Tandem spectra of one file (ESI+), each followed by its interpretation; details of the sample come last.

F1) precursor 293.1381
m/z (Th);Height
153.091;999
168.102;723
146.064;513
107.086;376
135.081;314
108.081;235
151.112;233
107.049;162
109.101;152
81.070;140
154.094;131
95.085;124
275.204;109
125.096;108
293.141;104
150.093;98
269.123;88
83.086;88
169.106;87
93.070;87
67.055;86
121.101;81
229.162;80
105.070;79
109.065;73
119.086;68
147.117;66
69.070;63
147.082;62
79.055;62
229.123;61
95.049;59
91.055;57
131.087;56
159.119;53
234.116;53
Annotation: Ion formula probably C16H21O5+. RT 191 s.
Annotated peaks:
293.141 = precursor
229.123 = C15H17O2+
153.091 = C9H13O2+
151.112 = C10H15O+
147.117 = C11H15+
135.081 = C9H11O+
125.096 = C8H13O+
119.086 = C9H11+
109.101 = C8H13+
109.065 = C7H9O+
107.086 = C8H11+
107.049 = C7H7O+
105.070 = C8H9+
95.085 = C7H11+
95.049 = C6H7O+
93.070 = C7H9+
91.055 = C7H7+
83.086 = C6H11+
81.070 = C6H9+
79.055 = C6H7+
69.070 = C5H9+
67.055 = C5H7+

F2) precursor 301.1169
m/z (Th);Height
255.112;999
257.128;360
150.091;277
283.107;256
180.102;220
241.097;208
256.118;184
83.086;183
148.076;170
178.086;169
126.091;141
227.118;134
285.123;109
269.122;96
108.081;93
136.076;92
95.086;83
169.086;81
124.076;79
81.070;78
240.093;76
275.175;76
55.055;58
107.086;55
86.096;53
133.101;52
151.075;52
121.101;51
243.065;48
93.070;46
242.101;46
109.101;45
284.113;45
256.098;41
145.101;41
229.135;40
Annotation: Ion formula probably C16H17N2O4+. RT 191 s.
Annotated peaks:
283.107 = C16H15N2O3+
257.128 = C15H17N2O2+
256.098 = C15H14NO3+
255.112 = C15H15N2O2+
243.065 = C14H11O4+
241.097 = C14H13N2O2+
229.135 = C14H17N2O+
227.118 = C14H15N2O+
180.102 = C10H14NO2+
178.086 = C10H12NO2+
169.086 = C9H13O3+
151.075 = C9H11O2+
150.091 = C9H12NO+
148.076 = C9H10NO+
145.101 = C11H13+
136.076 = C8H10NO+
133.101 = C10H13+
126.091 = C7H12NO+
124.076 = C7H10NO+
109.101 = C8H13+
108.081 = C7H10N+
107.086 = C8H11+
95.086 = C7H11+
93.070 = C7H9+
83.086 = C6H11+
81.070 = C6H9+
55.055 = C4H7+

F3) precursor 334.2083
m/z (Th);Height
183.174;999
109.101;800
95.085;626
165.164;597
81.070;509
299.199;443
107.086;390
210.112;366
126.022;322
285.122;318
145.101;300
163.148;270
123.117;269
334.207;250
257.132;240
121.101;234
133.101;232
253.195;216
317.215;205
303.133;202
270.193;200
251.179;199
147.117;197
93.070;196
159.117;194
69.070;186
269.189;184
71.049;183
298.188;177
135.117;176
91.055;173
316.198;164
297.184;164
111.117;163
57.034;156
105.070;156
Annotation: Ion formula probably C20H29O4+. What was isolated is the M+1 isotope of that ion. RT 192 s.

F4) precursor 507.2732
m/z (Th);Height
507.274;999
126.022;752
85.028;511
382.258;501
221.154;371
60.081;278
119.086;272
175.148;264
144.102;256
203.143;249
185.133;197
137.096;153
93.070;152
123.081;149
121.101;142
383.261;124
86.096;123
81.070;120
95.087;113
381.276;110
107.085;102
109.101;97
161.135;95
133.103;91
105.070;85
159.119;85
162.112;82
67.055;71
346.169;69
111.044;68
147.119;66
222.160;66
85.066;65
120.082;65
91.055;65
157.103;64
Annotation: Likely formula C23H42N2O8S ([M+H]+, ion C23H43N2O8S+). RT 192 s.
Chance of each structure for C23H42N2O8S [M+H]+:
C[N+](C)(C)CC(CC(=O)[O-])OC(=O)CCCCCCCC=CCCCC(=O)NCCS(=O)(=O)O (in silico): 11%
something else: 89%
Annotated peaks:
507.274 = precursor
382.258 = C21H36NO5+
346.169 = C16H28NO5S+
221.154 = C14H21O2+
203.143 = C14H19O+
185.133 = C14H17+
175.148 = C13H19+
162.112 = C7H16NO3+
161.135 = C9H21S+
144.102 = C7H14NO2+
137.096 = C9H13O+
126.022 = C2H8NO3S+
123.081 = C8H11O+
120.082 = C8H10N+
119.086 = C9H11+
111.044 = C6H7O2+
109.101 = C8H13+
107.085 = C8H11+
105.070 = C8H9+
95.087 = C7H11+
93.070 = C7H9+
91.055 = C7H7+
86.096 = C5H12N+
85.066 = C5H9O+
85.028 = C4H5O2+
81.070 = C6H9+
67.055 = C5H7+
60.081 = C3H10N+

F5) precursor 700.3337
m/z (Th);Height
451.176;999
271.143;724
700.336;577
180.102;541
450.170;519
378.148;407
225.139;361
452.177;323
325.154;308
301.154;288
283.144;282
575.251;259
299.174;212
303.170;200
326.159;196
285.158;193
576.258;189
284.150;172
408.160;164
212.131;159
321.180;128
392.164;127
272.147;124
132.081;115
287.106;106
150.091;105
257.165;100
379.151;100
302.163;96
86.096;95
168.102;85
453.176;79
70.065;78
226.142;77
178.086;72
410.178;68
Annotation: Fragments with one fitting formula: 132.081 C9H10N+, 86.096 C5H12N+, 70.065 C4H8N+. RT 192 s.

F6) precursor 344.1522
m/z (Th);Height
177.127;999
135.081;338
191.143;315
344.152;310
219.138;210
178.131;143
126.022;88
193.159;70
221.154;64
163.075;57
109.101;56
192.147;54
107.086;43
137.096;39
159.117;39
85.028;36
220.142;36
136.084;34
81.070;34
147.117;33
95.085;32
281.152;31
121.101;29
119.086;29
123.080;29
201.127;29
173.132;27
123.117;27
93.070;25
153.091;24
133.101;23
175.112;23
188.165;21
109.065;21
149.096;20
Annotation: Ion formula probably C16H26NO5S+. RT 193 s.
Annotated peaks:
344.152 = precursor
221.154 = C14H21O2+
219.138 = C14H19O2+
193.159 = C13H21O+
191.143 = C13H19O+
177.127 = C12H17O+
163.075 = C10H11O2+
135.081 = C9H11O+
126.022 = C2H8NO3S+
109.101 = C8H13+
107.086 = C8H11+

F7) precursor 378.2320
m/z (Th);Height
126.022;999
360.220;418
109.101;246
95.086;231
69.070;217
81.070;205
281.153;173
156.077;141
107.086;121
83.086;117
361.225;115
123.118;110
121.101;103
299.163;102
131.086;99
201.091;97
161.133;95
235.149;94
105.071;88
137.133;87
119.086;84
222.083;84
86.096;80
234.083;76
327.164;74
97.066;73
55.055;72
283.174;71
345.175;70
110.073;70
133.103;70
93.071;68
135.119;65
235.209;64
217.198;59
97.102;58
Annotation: Tentatively the lipid FA 16:1;O amide of taurine (C18H35NO5S, [M+H]+). RT 193 s.
Annotated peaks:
360.220 = C18H34NO4S+
283.174 = C16H27O2S+
217.198 = C13H29S+
201.091 = C13H13O2+
161.133 = C12H17+
137.133 = C10H17+
131.086 = C10H11+
126.022 = C2H8NO3S+
119.086 = C9H11+
109.101 = C8H13+
107.086 = C8H11+
105.071 = C8H9+
97.102 = C7H13+
97.066 = C6H9O+
95.086 = C7H11+
93.071 = C7H9+
86.096 = C5H12N+
83.086 = C6H11+
81.070 = C6H9+
69.070 = C5H9+
55.055 = C4H7+

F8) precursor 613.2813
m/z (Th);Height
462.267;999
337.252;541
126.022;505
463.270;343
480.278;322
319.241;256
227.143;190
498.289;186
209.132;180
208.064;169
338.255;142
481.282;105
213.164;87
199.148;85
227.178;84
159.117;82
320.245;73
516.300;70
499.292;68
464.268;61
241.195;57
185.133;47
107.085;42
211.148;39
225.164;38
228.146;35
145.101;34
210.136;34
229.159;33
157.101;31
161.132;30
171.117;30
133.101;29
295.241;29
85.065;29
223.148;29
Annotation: [M+NH4]+ of C26H45NO10S2; a weak lead is 3-Sulfocholyltaurine, CC(CCC(=O)NCCS(=O)(=O)O)C1CCC2C3C(O)CC4CC(OS(=O)(=O)O)CCC4(C)C3CC(O)C12C or something close to it. Likely class: Steroids and steroid derivatives. RT 193 s.
Chance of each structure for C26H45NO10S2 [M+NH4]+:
3-Sulfocholyltaurine, CC(CCC(=O)NCCS(=O)(=O)O)C1CCC2C3C(O)CC4CC(OS(=O)(=O)O)CCC4(C)C3CC(O)C12C: 28%
CC(CCC(=O)NCCS(=O)(=O)O)C1CCC2C3C(OS(=O)(=O)O)CC4CC(O)CCC4(C)C3CC(O)C12C: 14%
CC(CCC(=O)NCCS(=O)(=O)O)C1CCC2C3C(O)CC4CC(O)CCC4(C)C3CC(OS(=O)(=O)O)C12C (in silico): 3%
something else: 55%
Annotated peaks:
516.300 = C26H46NO7S+
498.289 = C23H48NO6S2+
480.278 = C22H42NO10+
464.268 = C22H42NO7S+
462.267 = C22H40NO9+
241.195 = C18H25+
227.178 = C17H23+
227.143 = C16H19O+
213.164 = C16H21+
208.064 = C7H14NO4S+
199.148 = C15H19+
185.133 = C14H17+
159.117 = C12H15+
126.022 = C2H8NO3S+
107.085 = C8H11+

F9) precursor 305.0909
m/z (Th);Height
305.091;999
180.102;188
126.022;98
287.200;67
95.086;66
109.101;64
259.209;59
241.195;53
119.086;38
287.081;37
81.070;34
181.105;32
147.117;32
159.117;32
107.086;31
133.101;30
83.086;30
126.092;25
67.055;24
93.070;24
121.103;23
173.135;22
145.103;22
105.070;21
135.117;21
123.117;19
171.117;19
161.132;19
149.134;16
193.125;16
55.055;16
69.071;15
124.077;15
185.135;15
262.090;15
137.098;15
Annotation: Precursor loses H2O to 287.081. Fragments with one fitting formula: 123.117 C9H15+, 119.086 C9H11+, 109.101 C8H13+, 107.086 C8H11+, 105.070 C8H9+, 95.086 C7H11+, 93.070 C7H9+, 83.086 C6H11+, 81.070 C6H9+, 69.071 C5H9+, 67.055 C5H7+, 55.055 C4H7+. RT 193 s.

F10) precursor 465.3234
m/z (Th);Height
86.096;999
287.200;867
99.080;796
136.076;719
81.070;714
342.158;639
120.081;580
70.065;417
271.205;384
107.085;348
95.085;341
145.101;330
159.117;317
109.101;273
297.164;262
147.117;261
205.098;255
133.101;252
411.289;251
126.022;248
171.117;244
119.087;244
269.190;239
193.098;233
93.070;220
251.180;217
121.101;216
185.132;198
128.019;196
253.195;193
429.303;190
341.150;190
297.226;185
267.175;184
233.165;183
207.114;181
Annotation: Precursor loses 2 H2O to 429.303. Fragments with one fitting formula: 171.117 C13H15+, 159.117 C12H15+, 147.117 C11H15+, 145.101 C11H13+, 133.101 C10H13+, 120.081 C8H10N+, 109.101 C8H13+, 107.085 C8H11+, 95.085 C7H11+, 93.070 C7H9+, 86.096 C5H12N+, 81.070 C6H9+, 70.065 C4H8N+. Possible markers: 120.081 (phenylalanine immonium), 86.096 (leucine or isoleucine immonium), 70.065 (proline immonium). RT 193 s.

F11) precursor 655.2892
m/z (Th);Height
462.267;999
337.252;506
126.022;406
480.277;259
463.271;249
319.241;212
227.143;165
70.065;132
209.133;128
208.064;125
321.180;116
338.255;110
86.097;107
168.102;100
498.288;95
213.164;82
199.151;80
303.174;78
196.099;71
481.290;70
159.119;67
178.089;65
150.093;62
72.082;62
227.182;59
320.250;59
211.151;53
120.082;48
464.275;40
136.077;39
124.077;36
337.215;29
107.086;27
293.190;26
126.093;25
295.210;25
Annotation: Likely formula C28H47NO11S2 ([M+NH4]+, ion C28H51N2O11S2+). RT 194 s.
Annotated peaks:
321.180 = C17H25N2O4+
227.182 = C14H27S+
227.143 = C16H19O+
213.164 = C16H21+
211.151 = C13H23S+
208.064 = C7H14NO4S+
199.151 = C12H23S+
196.099 = C7H18NO3S+
178.089 = C7H16NO2S+
168.102 = C9H14NO2+
126.022 = C2H8NO3S+
120.082 = C8H10N+
86.097 = C5H12N+
72.082 = C4H10N+
70.065 = C4H8N+

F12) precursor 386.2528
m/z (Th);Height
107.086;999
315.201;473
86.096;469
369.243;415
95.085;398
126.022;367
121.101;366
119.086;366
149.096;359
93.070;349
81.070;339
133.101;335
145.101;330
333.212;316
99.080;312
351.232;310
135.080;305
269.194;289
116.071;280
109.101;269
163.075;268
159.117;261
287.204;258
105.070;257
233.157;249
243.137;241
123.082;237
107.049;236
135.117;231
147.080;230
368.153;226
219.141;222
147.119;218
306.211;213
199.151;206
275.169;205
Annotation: Ion formula probably C20H36NO6+. RT 194 s.
Annotated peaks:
163.075 = C10H11O2+
159.117 = C12H15+
149.096 = C10H13O+
147.080 = C10H11O+
145.101 = C11H13+
135.117 = C10H15+
135.080 = C9H11O+
133.101 = C10H13+
119.086 = C9H11+
109.101 = C8H13+
107.086 = C8H11+
107.049 = C7H7O+
105.070 = C8H9+
99.080 = C6H11O+
95.085 = C7H11+
93.070 = C7H9+
81.070 = C6H9+

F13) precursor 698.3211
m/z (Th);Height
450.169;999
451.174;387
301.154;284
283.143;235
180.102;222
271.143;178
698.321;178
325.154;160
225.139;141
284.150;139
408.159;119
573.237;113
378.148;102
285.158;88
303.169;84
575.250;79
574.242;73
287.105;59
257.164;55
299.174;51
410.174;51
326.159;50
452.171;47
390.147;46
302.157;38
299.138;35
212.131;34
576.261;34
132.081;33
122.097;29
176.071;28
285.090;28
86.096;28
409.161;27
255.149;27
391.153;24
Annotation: Likely formula C35H47N5O8S ([M+H]+, ion C35H48N5O8S+). Likely class: Tetrapyrroles and derivatives. RT 194 s.
Annotated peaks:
698.321 = precursor
574.242 = C33H36NO8+
573.237 = C28H37N4O7S+
452.171 = C25H26NO7+
180.102 = C10H14NO2+

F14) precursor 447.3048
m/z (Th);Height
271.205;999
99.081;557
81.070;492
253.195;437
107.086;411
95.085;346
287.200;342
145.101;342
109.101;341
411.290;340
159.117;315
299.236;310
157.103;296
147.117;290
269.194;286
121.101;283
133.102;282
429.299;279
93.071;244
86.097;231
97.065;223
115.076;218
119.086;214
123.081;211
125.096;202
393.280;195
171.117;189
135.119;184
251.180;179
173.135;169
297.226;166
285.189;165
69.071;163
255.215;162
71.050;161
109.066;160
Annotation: Fragments with one fitting formula: 171.117 C13H15+, 159.117 C12H15+, 147.117 C11H15+, 145.101 C11H13+, 133.102 C10H13+, 119.086 C9H11+, 109.101 C8H13+, 107.086 C8H11+, 99.081 C6H11O+, 95.085 C7H11+, 93.071 C7H9+, 86.097 C5H12N+, 81.070 C6H9+, 71.050 C4H7O+, 69.071 C5H9+. Possible markers: 86.097 (leucine or isoleucine immonium). RT 194 s.

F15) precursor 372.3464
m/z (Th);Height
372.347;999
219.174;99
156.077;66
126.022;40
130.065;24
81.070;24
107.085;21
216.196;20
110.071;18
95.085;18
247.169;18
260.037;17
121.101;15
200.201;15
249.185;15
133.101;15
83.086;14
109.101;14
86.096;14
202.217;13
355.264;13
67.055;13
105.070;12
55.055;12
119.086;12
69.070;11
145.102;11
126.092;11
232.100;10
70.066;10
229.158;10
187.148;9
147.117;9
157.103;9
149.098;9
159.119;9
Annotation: Ion formula probably C22H46NO3+. This scan alone may not settle the call. RT 195 s.

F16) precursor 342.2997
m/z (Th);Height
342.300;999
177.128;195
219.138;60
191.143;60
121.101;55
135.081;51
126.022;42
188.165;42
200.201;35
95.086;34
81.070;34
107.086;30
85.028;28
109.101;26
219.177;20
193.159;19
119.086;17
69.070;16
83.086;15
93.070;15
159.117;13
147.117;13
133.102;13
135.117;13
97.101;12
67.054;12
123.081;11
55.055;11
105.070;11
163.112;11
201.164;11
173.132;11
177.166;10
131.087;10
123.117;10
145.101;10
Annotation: Ion formula probably C20H40NO3+. RT 196 s.
Annotated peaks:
342.300 = precursor
200.201 = C12H26NO+
188.165 = C10H22NO2+
177.128 = C12H17O+
173.132 = C13H17+
163.112 = C11H15O+
159.117 = C12H15+
147.117 = C11H15+
145.101 = C11H13+
135.117 = C10H15+
135.081 = C9H11O+
133.102 = C10H13+
123.117 = C9H15+
123.081 = C8H11O+
119.086 = C9H11+
109.101 = C8H13+
107.086 = C8H11+
105.070 = C8H9+
97.101 = C7H13+
95.086 = C7H11+
93.070 = C7H9+
85.028 = C4H5O2+
83.086 = C6H11+
81.070 = C6H9+
69.070 = C5H9+
67.054 = C5H7+
55.055 = C4H7+

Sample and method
Organism: Mus musculus
Instrument: Q-Exactive
Study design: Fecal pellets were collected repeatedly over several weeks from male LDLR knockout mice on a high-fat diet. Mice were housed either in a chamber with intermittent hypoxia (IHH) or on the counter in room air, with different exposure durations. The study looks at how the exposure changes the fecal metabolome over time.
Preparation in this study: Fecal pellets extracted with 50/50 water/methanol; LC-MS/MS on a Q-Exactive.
This injection: dose: 4 weeks; medium: high-fat diet; setting: On counter; cage: 11; extract: 50/50 water/methanol; treatment: room air control; genotype: LDLR knockout; latitude and longitude as deposited: 32.84 N, 117.26 W; time: collection 2; material: feces
Project: Mouse Fecal Metabolites
Keywords: Mouse, Fecal, Feces
MassIVE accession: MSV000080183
